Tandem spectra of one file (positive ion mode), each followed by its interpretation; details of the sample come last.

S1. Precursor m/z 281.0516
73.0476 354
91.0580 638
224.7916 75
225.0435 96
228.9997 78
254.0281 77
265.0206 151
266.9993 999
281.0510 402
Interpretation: Likely siloxane background ion. tR 14.9 min.

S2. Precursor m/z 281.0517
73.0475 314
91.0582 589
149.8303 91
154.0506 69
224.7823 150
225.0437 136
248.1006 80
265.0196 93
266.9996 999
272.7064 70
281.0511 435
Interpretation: Likely siloxane background ion. tR 15.0 min.

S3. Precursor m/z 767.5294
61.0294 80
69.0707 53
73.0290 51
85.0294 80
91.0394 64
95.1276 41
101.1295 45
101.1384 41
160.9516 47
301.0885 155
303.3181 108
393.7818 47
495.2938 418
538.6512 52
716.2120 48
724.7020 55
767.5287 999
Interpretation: Small ions: 91.0394 C3H7O3+, 73.0290 C3H5O2+. tR 15.1 min.

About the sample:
Sample origin: Synechococcus elongatus
Acquired on: Q Exactive HF
Preparation in this study: Cell pellets from exponentially growing cultures extracted with 20% or 80% MeOH; CutA protein flow-injected with extract; Q Exactive HF.
Genotype: wild type
Extract: 80% methanol
Treatment: CutA protein flow injection
Study: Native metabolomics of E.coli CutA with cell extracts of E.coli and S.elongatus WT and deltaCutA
